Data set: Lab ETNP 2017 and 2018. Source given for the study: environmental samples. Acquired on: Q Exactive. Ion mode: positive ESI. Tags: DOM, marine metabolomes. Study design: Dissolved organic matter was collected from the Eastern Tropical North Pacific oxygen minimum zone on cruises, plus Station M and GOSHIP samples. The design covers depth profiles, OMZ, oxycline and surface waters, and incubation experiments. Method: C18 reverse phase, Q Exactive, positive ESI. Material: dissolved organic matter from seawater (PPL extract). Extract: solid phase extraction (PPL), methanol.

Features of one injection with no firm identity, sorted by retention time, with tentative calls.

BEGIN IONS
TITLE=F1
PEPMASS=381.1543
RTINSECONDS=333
381.152 100 C19H25O8+ precursor
363.182 65
363.144 69 C19H23O7+ (H2O lost)
345.171 73
345.133 44 C19H21O6+ (2 H2O lost)
335.150 51 C18H23O6+ (CH2O2 lost)
327.160 40
317.175 50
317.139 53 C18H21O5+ (CH2O2 + H2O lost)
299.164 47
299.128 42 C18H19O4+ (CH6O4 lost)
271.133 44 C17H19O3+ (C2H6O5 lost)
257.154 35 C17H21O2+ (C2H4O6 lost)
257.117 37 C16H17O3+ (C3H8O5 lost)
173.096 36 C12H13O+
171.117 37 C13H15+
161.096 35 C11H13O+
157.101 37 C12H13+
END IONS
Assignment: Ion C19H25O8+, likely [M+H]+ of C19H24O8; structure open. Confidence 0.93.

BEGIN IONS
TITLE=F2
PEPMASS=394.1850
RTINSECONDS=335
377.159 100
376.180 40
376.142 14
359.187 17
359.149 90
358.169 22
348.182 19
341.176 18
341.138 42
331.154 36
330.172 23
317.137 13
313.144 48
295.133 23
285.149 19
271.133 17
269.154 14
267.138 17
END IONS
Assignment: Precursor loses NH3 to 377.159, H2O + NH3 to 359.149. Candidate ion formulas, none certain: C20H28NO7+ (score 0.50, explains 62%). Assuming C20H28NO7+: fragment formulas: 377.159 C20H25O7+, 359.149 C20H23O6+, 341.138 C20H21O5+, 331.154 C19H23O5+, 313.144 C19H21O4+, 295.133 C19H19O3+, 285.149 C18H21O3+, 271.133 C17H19O3+, 269.154 C18H21O2+, 267.138 C18H19O2+. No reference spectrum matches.

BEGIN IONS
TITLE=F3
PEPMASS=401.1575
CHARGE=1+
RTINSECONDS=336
385.165 100
385.126 26 C19H22NaO7+ (CH4 lost)
367.154 43
362.163 21
357.171 52
341.173 29
339.160 55
325.144 20 C20H21O4+ (H5NaO3 lost)
321.148 28
311.164 23
297.148 26 C19H21O3+ (CH5NaO4 lost)
293.153 21
251.143 19 C18H19O+ (C2H7NaO6 lost)
209.133 19 C16H17+ (C4H9NaO7 lost)
199.112 21 C14H15O+
187.112 21 C13H15O+
171.117 23 C13H15+
157.101 20 C12H13+
END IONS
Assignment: Ion C20H26NaO7+, likely [M+Na]+ of C20H26O7; structure open. Another ion of the same compound would help confirm this. Confidence 0.84.

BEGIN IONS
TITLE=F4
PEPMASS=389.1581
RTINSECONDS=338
389.158 100 C19H26NaO7+ precursor
371.188 5
371.149 11
353.175 3
353.137 4
348.145 3
343.155 6
329.140 2 C19H21O5+ (H5NaO2 lost)
327.158 3 C18H24NaO4+ (CH2O3 lost)
325.180 4
325.143 4
297.149 3 C19H21O3+ (H5NaO4 lost)
283.133 3 C18H19O3+ (CH7NaO4 lost)
269.153 2 C18H21O2+ (CH5NaO5 lost)
265.124 2 C18H17O2+ (CH9NaO5 lost)
255.138 2 C17H19O2+ (C2H7NaO5 lost)
159.081 2 C11H11O+
119.085 2 C9H11+
END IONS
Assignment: Ion formula probably C19H26NaO7+. Confidence 0.74.

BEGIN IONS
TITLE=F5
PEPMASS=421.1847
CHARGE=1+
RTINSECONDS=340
421.185 100 C22H29O8+ precursor
404.175 12
403.176 39 C22H27O7+ (H2O lost)
385.162 22
375.184 13
367.151 10
357.170 19 C21H25O5+ (CH2O2 + H2O lost)
343.155 10 C20H23O5+ (C2H6O3 lost)
339.159 13 C21H23O4+ (CH6O4 lost)
325.146 9
315.159 9 C19H23O4+ (C3H6O4 lost)
297.149 12 C19H21O3+ (C3H8O5 lost)
269.152 9
187.112 9 C13H15O+
173.097 9 C12H13O+
135.080 10 C9H11O+
123.080 9 C8H11O+
109.065 9 C7H9O+
END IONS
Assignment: Ion C22H29O8+, likely [M+H]+ of C22H28O8; structure open. Confidence 0.85.
Candidates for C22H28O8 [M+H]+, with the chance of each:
- 0.10 CC1CC12C(=O)C1=C(C(=O)C2O)C2(C)CCCC(C)(CC(=O)O)C2C(O)C1OC=O
- 0.90 other

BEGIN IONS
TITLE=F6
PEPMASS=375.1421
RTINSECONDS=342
375.142 100 C20H23O7+ precursor
357.171 17
357.133 12 C20H21O6+ (H2O lost)
339.159 11
329.176 9
329.138 7 C19H21O5+ (CH2O2 lost)
311.164 12
311.127 5 C19H19O4+ (CH2O2 + H2O lost)
297.149 5 C19H21O3+ (CH2O4 lost)
293.154 5
283.169 6
283.133 6 C18H19O3+ (C2H4O4 lost)
269.153 5 C18H21O2+ (C2H2O5 lost)
269.121 4
255.138 6 C17H19O2+ (C3H4O5 lost)
241.122 4 C16H17O2+ (C4H6O5 lost)
225.128 4 C16H17O+ (C4H6O6 lost)
197.132 4 C15H17+ (C5H6O7 lost)
END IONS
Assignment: Composition C20H23O7+; not identified further. May be an in-source fragment. Confidence 0.95.

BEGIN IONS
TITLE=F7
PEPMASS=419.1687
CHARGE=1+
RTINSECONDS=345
419.169 100 C22H27O8+ precursor
401.200 10
401.154 23
383.191 11
383.143 10
373.162 9
357.168 6
355.190 6
355.153 11 C21H23O5+ (CH2O2 + H2O lost)
337.176 7
337.144 7 C21H21O4+ (CH6O4 lost)
327.159 6 C20H23O4+ (C2H4O4 lost)
309.149 7 C20H21O3+ (C2H6O5 lost)
295.166 6
281.153 7 C19H21O2+ (C3H6O6 lost)
211.111 6 C15H15O+
159.117 6 C12H15+
145.101 6 C11H13+
END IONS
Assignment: Composition C22H27O8+; not identified further. This scan alone may not settle the call. Confidence 0.91.

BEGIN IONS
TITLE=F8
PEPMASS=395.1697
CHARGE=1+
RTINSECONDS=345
395.168 100 C20H27O8+ precursor
378.155 33
377.157 73
360.152 35
359.187 28
359.147 55
349.167 26
331.155 57 C19H23O5+ (CH2O2 + H2O lost)
313.181 28
313.144 43 C19H21O4+ (CH6O4 lost)
299.129 25 C18H19O4+ (C2H8O4 lost)
285.150 27 C18H21O3+ (C2H6O5 lost)
271.133 30 C17H19O3+ (C3H8O5 lost)
229.123 26 C15H17O2+ (C5H10O6 lost)
187.112 25 C13H15O+
173.096 27 C12H13O+
171.117 25 C13H15+
157.101 28 C12H13+
END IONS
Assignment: Composition C20H27O8+; not identified further. Confidence 0.97.

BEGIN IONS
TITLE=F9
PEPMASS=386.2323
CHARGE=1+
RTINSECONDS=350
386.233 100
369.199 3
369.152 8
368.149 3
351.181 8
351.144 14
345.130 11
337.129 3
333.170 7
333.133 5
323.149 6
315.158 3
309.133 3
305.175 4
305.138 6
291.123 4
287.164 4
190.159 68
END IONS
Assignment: Candidate ion formulas, none certain: C23H32NO4+ (score 0.09, explains 38%). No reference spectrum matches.

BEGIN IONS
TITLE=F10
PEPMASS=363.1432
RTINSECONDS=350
363.142 100 C19H23O7+ precursor
345.170 58
345.133 27 C19H21O6+ (H2O lost)
327.159 36
317.175 20
317.139 21 C18H21O5+ (CH2O2 lost)
299.165 34
299.128 17 C18H19O4+ (CH2O2 + H2O lost)
285.149 16 C18H21O3+ (CH2O4 lost)
281.154 18
271.169 13
271.133 15 C17H19O3+ (C2H4O4 lost)
257.153 15 C17H21O2+ (C2H2O5 lost)
257.118 14 C16H17O3+ (C3H6O4 lost)
239.143 13 C17H19O+ (C2H4O6 lost)
229.122 13 C15H17O2+ (C4H6O5 lost)
183.117 13 C14H15+ (C5H8O7 lost)
171.117 16 C13H15+ (C6H8O7 lost)
END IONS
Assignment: Ion C19H23O7+, likely [M+H]+ of C19H22O7; structure open. Confidence 0.90.

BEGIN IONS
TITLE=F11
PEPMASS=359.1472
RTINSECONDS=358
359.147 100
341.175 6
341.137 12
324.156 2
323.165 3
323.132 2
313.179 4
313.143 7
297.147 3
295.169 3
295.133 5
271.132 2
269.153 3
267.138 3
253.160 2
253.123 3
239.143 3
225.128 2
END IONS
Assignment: Precursor loses H2O to 341.137. Formula: undetermined. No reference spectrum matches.

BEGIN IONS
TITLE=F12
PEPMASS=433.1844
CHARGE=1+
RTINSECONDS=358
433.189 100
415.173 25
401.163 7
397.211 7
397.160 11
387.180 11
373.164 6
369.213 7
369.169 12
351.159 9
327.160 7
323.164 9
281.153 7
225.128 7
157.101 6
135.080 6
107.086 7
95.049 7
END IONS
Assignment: Precursor loses H2O to 415.173, CH2O2 to 387.180, C2H4O2 to 373.164, CH2O2 + H2O to 369.169. Fragments with one fitting formula: 157.101 C12H13+, 135.080 C9H11O+, 107.086 C8H11+, 95.049 C6H7O+. Formula: undetermined. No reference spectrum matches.

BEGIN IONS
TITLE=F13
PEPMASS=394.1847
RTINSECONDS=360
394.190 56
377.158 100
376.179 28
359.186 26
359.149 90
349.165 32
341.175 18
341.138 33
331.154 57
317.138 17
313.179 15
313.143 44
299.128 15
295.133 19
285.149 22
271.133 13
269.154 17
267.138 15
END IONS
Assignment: Precursor loses NH3 to 377.158, H2O + NH3 to 359.149. Candidate ion formulas, none certain: C20H28NO7+ (score 0.71, explains 79%). Assuming C20H28NO7+: assigned ions: 377.158 C20H25O7+, 359.149 C20H23O6+, 349.165 C19H25O6+, 341.138 C20H21O5+, 331.154 C19H23O5+, 317.138 C18H21O5+, 313.143 C19H21O4+, 299.128 C18H19O4+, 295.133 C19H19O3+, 285.149 C18H21O3+, 271.133 C17H19O3+, 269.154 C18H21O2+, 267.138 C18H19O2+. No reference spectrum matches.

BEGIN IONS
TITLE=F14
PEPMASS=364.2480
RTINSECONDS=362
364.248 100 C21H34NO4+ precursor
347.149 6
346.169 4
329.138 4
328.161 2
318.173 1
301.143 3
300.165 2
283.133 2
255.138 2
207.102 6 C12H15O3+ (C9H19NO lost)
179.107 11 C11H15O2+ (C10H19NO2 lost)
161.096 2 C11H13O+
140.143 19 C9H18N+
133.101 3 C10H13+
121.101 2 C9H13+
119.085 1 C9H11+
107.085 1 C8H11+
END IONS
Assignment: Ion formula probably C21H34NO4+. Confidence 0.72.

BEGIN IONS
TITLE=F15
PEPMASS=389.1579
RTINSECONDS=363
389.158 100 C19H26NaO7+ precursor
371.186 10
371.148 11 C19H24NaO6+ (H2O lost)
353.176 5
353.138 4
343.191 5
343.154 7
329.176 3
327.158 4 C18H24NaO4+ (CH2O3 lost)
325.180 7
325.143 6
311.164 4
307.170 3
297.149 4 C19H21O3+ (H5NaO4 lost)
283.169 4
283.133 3 C18H19O3+ (CH7NaO4 lost)
269.154 3 C18H21O2+ (CH5NaO5 lost)
209.132 3 C16H17+ (C3H9NaO7 lost)
END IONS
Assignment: Ion formula probably C19H26NaO7+. Confidence 0.74.

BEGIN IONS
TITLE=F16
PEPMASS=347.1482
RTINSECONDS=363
347.148 100 C19H23O6+ precursor
329.176 18
329.138 28 C19H21O5+ (H2O lost)
311.164 10
311.128 9 C19H19O4+ (2 H2O lost)
301.180 11
301.143 21 C18H21O4+ (CH2O2 lost)
287.128 8 C17H19O4+ (C2H4O2 lost)
283.169 14
283.133 16 C18H19O3+ (CH2O2 + H2O lost)
255.138 14 C17H19O2+ (C2H4O4 lost)
241.123 11 C16H17O2+ (C3H6O4 lost)
237.128 8 C17H17O+ (C2H6O5 lost)
227.143 7 C16H19O+ (C3H4O5 lost)
213.128 7 C15H17O+ (C4H6O5 lost)
199.112 7 C14H15O+ (C5H8O5 lost)
185.132 7 C14H17+ (C5H6O6 lost)
171.117 9 C13H15+ (C6H8O6 lost)
END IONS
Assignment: Ion C19H23O6+, likely [M+H]+ of C19H22O6; structure open. Confidence 0.79.
Candidates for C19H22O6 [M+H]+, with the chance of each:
- 0.09 Gibberellic acid, C=C1CC23CC1(O)CCC2C12C=CC(O)C(C)(C(=O)O1)C2C3C(=O)O
- 0.06 Ponalactone A, CC(C)C1OC(=O)C=C2C1=CC1OC(=O)C3(C)C(O)C4OC4C2(C)C13
- 0.85 other

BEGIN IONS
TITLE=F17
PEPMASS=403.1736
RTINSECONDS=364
403.173 100 C20H28NaO7+ precursor
385.203 3
385.163 16 C20H26NaO6+ (H2O lost)
367.195 3
367.150 5
362.164 3
357.170 7
343.155 4 C20H23O5+ (H5NaO2 lost)
341.173 8 C19H26NaO4+ (CH2O3 lost)
339.196 3
339.159 6
321.148 3
311.164 3 C20H23O3+ (H5NaO4 lost)
297.148 3 C19H21O3+ (CH7NaO4 lost)
293.153 3
279.138 3 C19H19O2+ (CH9NaO5 lost)
251.143 3 C18H19O+ (C2H9NaO6 lost)
119.085 3 C9H11+
END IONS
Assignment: Ion formula probably C20H28NaO7+. This scan alone may not settle the call. Confidence 0.80.

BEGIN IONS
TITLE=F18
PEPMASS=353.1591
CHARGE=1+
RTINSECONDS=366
353.160 76 C18H25O7+ precursor
336.151 59
335.186 31
335.149 100 C18H23O6+ (H2O lost)
318.141 31
317.138 52 C18H21O5+ (2 H2O lost)
307.154 54 C17H23O5+ (CH2O2 lost)
289.144 63 C17H21O4+ (CH2O2 + H2O lost)
275.128 40 C16H19O4+ (C2H6O3 lost)
271.133 43 C17H19O3+ (CH6O4 lost)
257.117 31 C16H17O3+ (C2H8O4 lost)
247.132 34 C15H19O3+ (C3H6O4 lost)
243.138 41 C16H19O2+ (C2H6O5 lost)
229.122 44 C15H17O2+ (C3H8O5 lost)
201.127 34 C14H17O+ (C4H8O6 lost)
187.112 44 C13H15O+ (C5H10O6 lost)
185.133 32 C14H17+ (C4H8O7 lost)
159.117 41 C12H15+ (C6H10O7 lost)
END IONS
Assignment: Ion C18H25O7+, likely [M+H]+ of C18H24O7; structure open. Confidence 0.88.

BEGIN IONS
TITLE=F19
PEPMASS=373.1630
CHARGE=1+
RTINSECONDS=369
373.164 100 C19H26NaO6+ precursor
355.191 2
355.152 28 C19H24NaO5+ (H2O lost)
338.168 2
329.174 1 C18H26NaO4+ (CO2 lost)
327.197 2
327.160 4
313.145 2 C19H21O4+ (H5NaO2 lost)
311.163 3 C18H24NaO3+ (CH2O3 lost)
309.186 2
309.149 3
281.154 2 C19H21O2+ (H5NaO4 lost)
267.139 2 C18H19O2+ (CH7NaO4 lost)
253.122 1 C17H17O2+ (C2H9NaO4 lost)
211.112 1 C15H15O+ (C4H11NaO5 lost)
209.133 1 C16H17+ (C3H9NaO6 lost)
161.096 1 C11H13O+
119.086 1 C9H11+
END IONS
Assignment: Ion formula probably C19H26NaO6+. This scan alone may not settle the call. Confidence 0.77.

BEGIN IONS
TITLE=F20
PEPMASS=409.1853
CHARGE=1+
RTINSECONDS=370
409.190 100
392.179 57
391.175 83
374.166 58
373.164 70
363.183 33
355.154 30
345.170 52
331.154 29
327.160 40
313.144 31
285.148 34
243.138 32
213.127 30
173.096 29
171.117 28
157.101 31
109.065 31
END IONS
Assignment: Precursor loses H2O to 391.175, 2 H2O to 373.164, 3 H2O to 355.154, CH2O2 + H2O to 345.170. Fragments with one fitting formula: 171.117 C13H15+, 157.101 C12H13+, 109.065 C7H9O+. Formula: undetermined. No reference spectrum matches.

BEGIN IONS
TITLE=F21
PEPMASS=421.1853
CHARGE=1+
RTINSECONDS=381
421.185 100 C22H29O8+ precursor
404.175 12
403.173 41
385.210 12
385.160 23
375.180 15 C21H27O6+ (CH2O2 lost)
361.165 11 C20H25O6+ (C2H4O2 lost)
357.170 21 C21H25O5+ (CH2O2 + H2O lost)
343.154 14 C20H23O5+ (C2H6O3 lost)
339.159 13 C21H23O4+ (CH6O4 lost)
297.149 15 C19H21O3+ (C3H8O5 lost)
255.138 11 C17H19O2+ (C5H10O6 lost)
187.112 11 C13H15O+
177.091 11 C11H13O2+
173.096 13 C12H13O+
159.117 11 C12H15+
157.101 12 C12H13+
109.065 12 C7H9O+
END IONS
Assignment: Ion C22H29O8+, likely [M+H]+ of C22H28O8; structure open. Confidence 0.85.
Candidates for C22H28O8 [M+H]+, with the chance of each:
- 0.10 CC1CC12C(=O)C1=C(C(=O)C2O)C2(C)CCCC(C)(CC(=O)O)C2C(O)C1OC=O
- 0.90 other

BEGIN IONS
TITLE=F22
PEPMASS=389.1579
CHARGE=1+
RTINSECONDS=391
389.158 100 C19H26NaO7+ precursor
371.187 14
371.148 12 C19H24NaO6+ (H2O lost)
353.175 7
345.168 5 C18H26NaO5+ (CO2 lost)
343.191 8
343.154 8
327.158 4 C18H24NaO4+ (CH2O3 lost)
325.181 9
325.143 6
311.165 4
307.170 4
297.149 5 C19H21O3+ (H5NaO4 lost)
283.169 4
269.154 4 C18H21O2+ (CH5NaO5 lost)
241.123 4 C16H17O2+ (C3H9NaO5 lost)
171.117 4 C13H15+
145.101 4 C11H13+
END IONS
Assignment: Ion formula probably C19H26NaO7+. Confidence 0.74.

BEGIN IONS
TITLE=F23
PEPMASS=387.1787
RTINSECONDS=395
387.179 100 C22H27O6+ precursor
369.211 3
369.170 11 C22H25O5+ (H2O lost)
369.132 4
351.160 4 C22H23O4+ (2 H2O lost)
346.170 3
346.134 3
343.152 3
341.176 7 C21H25O4+ (CH2O2 lost)
341.138 3 C20H21O5+ (C2H6O lost)
327.206 4
327.162 3
323.165 7 C21H23O3+ (CH2O2 + H2O lost)
295.169 3 C20H23O2+ (C2H4O4 lost)
281.154 4 C19H21O2+ (C3H6O4 lost)
267.139 3 C18H19O2+ (C4H8O4 lost)
195.117 3 C15H15+ (C7H12O6 lost)
173.096 3 C12H13O+
END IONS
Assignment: Ion formula probably C22H27O6+. This scan alone may not settle the call. Confidence 0.88.

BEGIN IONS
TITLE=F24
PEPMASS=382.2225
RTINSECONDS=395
365.198 34
365.159 100
347.186 97 C20H27O5+ (H2O + NH3 lost)
347.149 86
341.136 22
329.175 42 C20H25O4+ (2 H2O + NH3 lost)
329.138 32
319.190 17 C19H27O4+ (CH5NO2 lost)
319.154 63 C18H23O5+ (C2H9NO lost)
305.139 22 C17H21O5+ (C3H11NO lost)
301.180 30 C19H25O3+ (CH7NO3 lost)
301.144 45 C18H21O4+ (C2H11NO2 lost)
287.128 17 C17H19O4+ (C3H13NO2 lost)
283.169 18 C19H23O2+ (CH9NO4 lost)
283.133 16 C18H19O3+ (C2H13NO3 lost)
273.149 21 C17H21O3+ (C3H11NO3 lost)
255.138 16 C17H19O2+ (C3H13NO4 lost)
241.122 15
END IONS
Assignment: Ion C20H32NO6+, likely [M+NH4]+ of C20H28O6; structure open. Confidence 0.97.

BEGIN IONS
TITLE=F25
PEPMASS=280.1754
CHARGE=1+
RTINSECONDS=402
263.149 74 C12H23O6+ (NH3 lost)
263.123 4
262.148 9
245.117 5
234.151 11
234.118 3
231.123 9 C11H19O5+ (CH7NO lost)
220.138 3
220.060 13
219.057 5
216.083 3
191.091 76 C8H15O5+ (C4H11NO lost)
173.081 100
159.065 29
121.102 2
119.034 6 C4H7O4+ (C8H19NO2 lost)
101.023 25 C4H5O3+ (C8H21NO3 lost)
91.075 27 C4H11O2+ (C8H15NO4 lost)
END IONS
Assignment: Ion C12H26NO6+, likely [M+NH4]+ of C12H22O6; structure open. Confidence 0.99.
Candidates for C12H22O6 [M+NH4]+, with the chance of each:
- 0.15 bis(2-methoxypropyl) butanedioate, COC(C)COC(=O)CCC(=O)OCC(C)OC
- 0.13 bis(3-methoxypropyl) butanedioate, COCCCOC(=O)CCC(=O)OCCCOC (in silico)
- 0.03 bis(2-methoxypropyl) 2-methylpropanedioate, COC(C)COC(=O)C(C)C(=O)OCC(C)OC
- 0.03 bis(1-methoxypropan-2-yl) butanedioate, COCC(C)OC(=O)CCC(=O)OC(C)COC (in silico)
- 0.66 other
